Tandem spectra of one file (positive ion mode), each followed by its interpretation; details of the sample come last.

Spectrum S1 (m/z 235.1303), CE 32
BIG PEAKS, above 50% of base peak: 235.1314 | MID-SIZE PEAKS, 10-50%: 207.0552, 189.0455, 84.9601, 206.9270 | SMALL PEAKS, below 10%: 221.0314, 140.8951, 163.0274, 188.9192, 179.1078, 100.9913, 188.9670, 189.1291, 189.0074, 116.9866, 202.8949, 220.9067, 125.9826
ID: Composition C12H20NaO3+; not identified further. Another ion of the same compound would help confirm this. The spectrum may be mixed. Retention time: 741 s.

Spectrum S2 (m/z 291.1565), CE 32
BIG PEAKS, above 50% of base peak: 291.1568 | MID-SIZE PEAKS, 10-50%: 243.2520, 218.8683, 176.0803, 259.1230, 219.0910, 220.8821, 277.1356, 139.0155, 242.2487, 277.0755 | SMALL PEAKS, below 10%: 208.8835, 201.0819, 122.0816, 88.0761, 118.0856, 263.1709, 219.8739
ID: Ion formula probably C15H24NaO4+. A better scan would help confirm this. The spectrum may be mixed. Retention time: 742 s.

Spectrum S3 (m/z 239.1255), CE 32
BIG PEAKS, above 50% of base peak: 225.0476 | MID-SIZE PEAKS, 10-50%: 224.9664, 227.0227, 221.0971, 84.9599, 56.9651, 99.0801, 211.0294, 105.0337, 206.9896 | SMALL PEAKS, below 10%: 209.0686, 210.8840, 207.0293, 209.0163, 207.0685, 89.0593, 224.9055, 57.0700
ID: Reads as siloxane background ion. Estimated probability 0.95. The spectrum may be mixed. Retention time: 743 s.

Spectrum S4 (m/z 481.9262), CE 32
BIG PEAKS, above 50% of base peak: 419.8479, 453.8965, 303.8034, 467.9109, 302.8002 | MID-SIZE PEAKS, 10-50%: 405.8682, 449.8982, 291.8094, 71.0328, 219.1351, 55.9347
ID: Reads as inorganic or metal-containing ion. A better scan would help confirm this. Estimated probability 0.78. Retention time: 743 s.

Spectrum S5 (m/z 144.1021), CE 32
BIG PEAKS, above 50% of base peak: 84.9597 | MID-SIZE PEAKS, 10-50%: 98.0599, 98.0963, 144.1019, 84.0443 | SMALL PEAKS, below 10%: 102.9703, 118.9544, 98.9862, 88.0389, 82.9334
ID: Composition C7H14NO2+; not identified further. Some main peaks are unassigned, so the spectrum may be mixed. Retention time: 743 s.

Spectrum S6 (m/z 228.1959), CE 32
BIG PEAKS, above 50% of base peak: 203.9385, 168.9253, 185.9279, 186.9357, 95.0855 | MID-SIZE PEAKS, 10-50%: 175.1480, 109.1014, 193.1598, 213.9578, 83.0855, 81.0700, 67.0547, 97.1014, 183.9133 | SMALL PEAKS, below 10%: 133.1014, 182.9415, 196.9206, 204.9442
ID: Composition C13H26NO2+; not identified further. Some main peaks are unassigned, so the spectrum may be mixed. Retention time: 744 s.

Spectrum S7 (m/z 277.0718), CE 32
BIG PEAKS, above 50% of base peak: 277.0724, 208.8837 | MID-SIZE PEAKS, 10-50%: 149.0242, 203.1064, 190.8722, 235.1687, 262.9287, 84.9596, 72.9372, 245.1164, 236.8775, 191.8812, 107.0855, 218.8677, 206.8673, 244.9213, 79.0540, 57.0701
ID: Reads as inorganic or metal-containing ion. A better scan would help confirm this. Estimated probability 0.78. The spectrum may be mixed. Retention time: 744 s.

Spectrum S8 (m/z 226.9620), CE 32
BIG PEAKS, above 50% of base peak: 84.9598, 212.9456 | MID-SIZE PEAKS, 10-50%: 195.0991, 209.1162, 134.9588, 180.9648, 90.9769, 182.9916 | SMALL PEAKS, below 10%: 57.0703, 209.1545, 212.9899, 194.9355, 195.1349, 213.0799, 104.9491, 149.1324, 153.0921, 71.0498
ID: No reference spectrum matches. No confident formula. The spectrum may be mixed. Retention time: 744 s.

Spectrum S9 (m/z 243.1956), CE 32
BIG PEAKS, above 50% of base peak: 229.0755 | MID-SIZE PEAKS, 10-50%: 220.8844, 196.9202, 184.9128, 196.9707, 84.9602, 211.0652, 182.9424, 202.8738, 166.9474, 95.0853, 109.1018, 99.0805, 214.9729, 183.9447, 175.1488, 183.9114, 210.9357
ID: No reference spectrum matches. No confident formula. By mass alone: 109.1018 C8H13+, 99.0805 C6H11O+, 95.0853 C7H11+. The spectrum may be mixed. Retention time: 745 s.

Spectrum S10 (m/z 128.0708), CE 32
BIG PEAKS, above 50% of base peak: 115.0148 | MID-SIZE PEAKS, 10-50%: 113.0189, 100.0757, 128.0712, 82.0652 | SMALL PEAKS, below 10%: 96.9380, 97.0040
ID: Composition C6H10NO2+; not identified further. A better scan would help confirm this. Some main peaks are unassigned, so the spectrum may be mixed. Retention time: 745 s.

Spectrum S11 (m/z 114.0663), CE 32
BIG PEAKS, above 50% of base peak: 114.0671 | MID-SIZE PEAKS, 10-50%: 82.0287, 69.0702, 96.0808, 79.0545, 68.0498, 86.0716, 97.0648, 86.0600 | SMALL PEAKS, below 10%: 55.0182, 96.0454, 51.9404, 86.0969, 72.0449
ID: Composition C4H8N3O+; not identified further. The spectrum may be mixed. Retention time: 745 s.

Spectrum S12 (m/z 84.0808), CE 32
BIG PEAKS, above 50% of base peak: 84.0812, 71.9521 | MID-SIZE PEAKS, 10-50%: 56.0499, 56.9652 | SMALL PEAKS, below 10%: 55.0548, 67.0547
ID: Composition C5H10N+; not identified further. A better scan would help confirm this. The spectrum may be mixed. Retention time: 745 s.

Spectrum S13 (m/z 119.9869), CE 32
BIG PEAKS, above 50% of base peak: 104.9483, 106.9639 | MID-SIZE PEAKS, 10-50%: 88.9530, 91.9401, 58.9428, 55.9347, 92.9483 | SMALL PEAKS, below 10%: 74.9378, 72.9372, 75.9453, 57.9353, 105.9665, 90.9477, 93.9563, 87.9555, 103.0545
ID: Reads as inorganic or metal-containing ion. Estimated probability 0.80. The spectrum may be mixed. Retention time: 745 s.

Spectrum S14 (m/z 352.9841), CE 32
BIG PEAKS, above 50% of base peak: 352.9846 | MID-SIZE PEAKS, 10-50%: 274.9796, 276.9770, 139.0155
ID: Reads as inorganic or metal-containing ion. Estimated probability 0.80. Retention time: 745 s.

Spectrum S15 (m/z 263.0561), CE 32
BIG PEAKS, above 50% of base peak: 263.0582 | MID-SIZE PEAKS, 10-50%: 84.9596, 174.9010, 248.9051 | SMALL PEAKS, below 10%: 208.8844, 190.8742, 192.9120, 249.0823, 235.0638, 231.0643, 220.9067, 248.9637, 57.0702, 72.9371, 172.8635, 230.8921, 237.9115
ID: Reads as inorganic or metal-containing ion. Estimated probability 0.80. Retention time: 745 s.

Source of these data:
Sample origin: Homo sapiens
MS platform: Thermo Q Exactive HF-X Orbitrap
Study design: Pilot study testing the feasibility of untargeted metabolomics on human seminal plasma from a cohort on environmental effects on sperm and development. Samples are grouped by semen quality and live birth outcome, alongside NIST plasma reference material and pooled QC samples.
Run type: standard
Material: NIST SRM 1950 blood plasma
Run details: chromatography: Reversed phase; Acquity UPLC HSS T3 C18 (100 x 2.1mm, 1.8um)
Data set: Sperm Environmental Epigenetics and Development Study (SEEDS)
